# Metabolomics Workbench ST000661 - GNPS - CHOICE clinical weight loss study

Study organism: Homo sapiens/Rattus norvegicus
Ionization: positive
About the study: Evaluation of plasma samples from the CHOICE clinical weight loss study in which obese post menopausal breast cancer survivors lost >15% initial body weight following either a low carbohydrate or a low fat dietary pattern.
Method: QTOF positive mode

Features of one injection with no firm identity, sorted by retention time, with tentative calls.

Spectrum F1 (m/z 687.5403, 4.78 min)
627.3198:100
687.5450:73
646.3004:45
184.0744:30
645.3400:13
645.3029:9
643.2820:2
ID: Best ion formula, uncertain: C38H76N2O6P+. This scan alone may not settle the call. Much of the strong signal is not assigned to this ion.

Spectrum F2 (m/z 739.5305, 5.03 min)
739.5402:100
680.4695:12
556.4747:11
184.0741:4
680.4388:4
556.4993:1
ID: Best ion formula, uncertain: C39H77N2NaO7P+.
Peak formulas, by exact mass: m/z 556.4747 C36H62NO3+; m/z 739.5402 C39H77N2NaO7P+ (precursor)

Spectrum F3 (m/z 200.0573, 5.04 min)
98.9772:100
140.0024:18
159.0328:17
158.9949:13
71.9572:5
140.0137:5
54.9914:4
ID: Likely calcium adduct ion: CaC7H14NO3+.

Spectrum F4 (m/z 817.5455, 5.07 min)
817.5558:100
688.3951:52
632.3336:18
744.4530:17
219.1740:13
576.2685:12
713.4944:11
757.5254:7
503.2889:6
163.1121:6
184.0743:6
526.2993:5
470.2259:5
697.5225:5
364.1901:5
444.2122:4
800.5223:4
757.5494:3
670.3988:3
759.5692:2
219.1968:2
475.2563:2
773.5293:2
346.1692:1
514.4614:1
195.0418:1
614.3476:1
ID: Best ion formula, uncertain: C46H78N2O8P+. This ion alone may not settle the call.
Peak formulas, by exact mass: m/z 163.1121 C11H15O+; m/z 184.0743 C5H15NO4P+; m/z 219.1740 C15H23O+; m/z 219.1968 C12H27O3+; m/z 444.2122 C21H35NO7P+; m/z 475.2563 C22H40N2O7P+; m/z 503.2889 C24H44N2O7P+; m/z 526.2993 C30H43N2O4P+•; m/z 632.3336 C34H51NO8P+; m/z 688.3951 C38H59NO8P+; m/z 757.5254 C44H74N2O6P+ loss of C2H4O2; m/z 800.5223 C46H75NO8P+ loss of NH3; m/z 817.5558 C46H78N2O8P+ (precursor)

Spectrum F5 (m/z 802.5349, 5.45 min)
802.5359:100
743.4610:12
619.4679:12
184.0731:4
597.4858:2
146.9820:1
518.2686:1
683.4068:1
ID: Probably PC 36:5, C44H78NO8P, as [M+Na]+.
Peak formulas, by exact mass: m/z 146.9820 C2H5NaO4P+; m/z 743.4610 C41H69NaO8P+ loss of C3H9N; m/z 802.5359 C44H78NNaO8P+ (precursor)

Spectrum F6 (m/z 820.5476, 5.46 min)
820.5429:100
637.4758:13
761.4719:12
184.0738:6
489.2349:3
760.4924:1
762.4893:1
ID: Likely formula C44H80NO9P ([M+Na]+, ion C44H80NNaO9P+). Class: Glycerophospholipids. This scan alone may not settle the call.
Peak formulas, by exact mass: m/z 760.4924 C41H72NNaO8P+ loss of C3H8O; m/z 761.4719 C41H71NaO9P+ loss of C3H9N; m/z 820.5429 C44H80NNaO9P+ (precursor)

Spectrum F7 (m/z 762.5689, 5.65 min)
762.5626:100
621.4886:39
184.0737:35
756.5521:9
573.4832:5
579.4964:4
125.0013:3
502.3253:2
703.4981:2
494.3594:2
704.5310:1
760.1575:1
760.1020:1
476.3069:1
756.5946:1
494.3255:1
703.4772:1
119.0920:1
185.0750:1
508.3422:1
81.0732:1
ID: A weak lead: PS O-35:1, C41H80NO9P, [M+H]+.
Peak formulas, by exact mass: m/z 184.0737 C5H15NO4P+; m/z 494.3594 C25H53NO6P+; m/z 579.4964 C36H67O5+; m/z 621.4886 C34H70O7P+; m/z 762.5626 C41H81NO9P+ (precursor)

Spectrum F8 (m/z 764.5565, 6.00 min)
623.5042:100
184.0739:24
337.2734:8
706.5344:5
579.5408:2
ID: Probably PC O-36:6, C44H78NO7P, as [M+H]+. This scan alone may not settle the call.
Peak formulas, by exact mass: m/z 184.0739 C5H15NO4P+; m/z 337.2734 C21H37O3+

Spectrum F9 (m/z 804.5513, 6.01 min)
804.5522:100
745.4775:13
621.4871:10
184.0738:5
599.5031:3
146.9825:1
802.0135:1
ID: Likely formula C44H80NO8P ([M+Na]+, ion C44H80NNaO8P+). Class: Glycerophospholipids.
Peak formulas, by exact mass: m/z 146.9825 C2H5NaO4P+; m/z 745.4775 C41H71NaO8P+ loss of C3H9N; m/z 804.5522 C44H80NNaO8P+ (precursor)

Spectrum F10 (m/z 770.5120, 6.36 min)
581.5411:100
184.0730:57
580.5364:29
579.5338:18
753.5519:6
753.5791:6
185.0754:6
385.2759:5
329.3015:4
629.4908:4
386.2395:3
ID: Best ion formula, uncertain: C43H74NNaO7P+. This ion alone may not settle the call.

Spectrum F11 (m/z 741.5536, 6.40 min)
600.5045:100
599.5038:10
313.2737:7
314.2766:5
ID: Best ion formula, uncertain: C41H78N2O7P+. This ion alone may not settle the call.
Peak formulas, by exact mass: m/z 313.2737 C19H37O3+

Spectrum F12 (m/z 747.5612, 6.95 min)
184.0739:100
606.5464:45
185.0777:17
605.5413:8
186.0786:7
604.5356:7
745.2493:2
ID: Mass differences fit C2H8NO4P to 606.5464. Formula candidates: C40H80N2O8P+ 0.12. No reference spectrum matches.

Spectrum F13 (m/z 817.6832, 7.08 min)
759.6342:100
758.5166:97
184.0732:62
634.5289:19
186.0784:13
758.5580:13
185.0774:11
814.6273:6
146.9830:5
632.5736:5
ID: A weak lead: SM 41:1;O3, C46H93N2O7P, [M+H]+. This scan alone may not settle the call.
Peak formulas, by exact mass: m/z 184.0732 C5H15NO4P+; m/z 632.5736 C37H79NO4P+; m/z 759.6342 C43H88N2O6P+ loss of C3H6O

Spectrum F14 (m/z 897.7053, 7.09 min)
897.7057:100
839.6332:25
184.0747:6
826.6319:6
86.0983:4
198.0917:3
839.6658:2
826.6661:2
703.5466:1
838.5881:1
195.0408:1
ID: Best ion formula, uncertain: C51H98N2O8P+.
Peak formulas, by exact mass: m/z 198.0917 C13H12NO+; m/z 826.6319 C47H89NO8P+ loss of C4H9N; m/z 826.6661 C48H93NO7P+ loss of C3H5NO; m/z 839.6332 C47H88N2O8P+ loss of C4H10; m/z 839.6658 C48H92N2O7P+ loss of C3H6O; m/z 897.7057 C51H98N2O8P+ (precursor)

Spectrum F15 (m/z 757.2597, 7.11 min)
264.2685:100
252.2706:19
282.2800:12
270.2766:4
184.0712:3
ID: Formula candidates: C28H45N4O20+ 0.18. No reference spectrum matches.
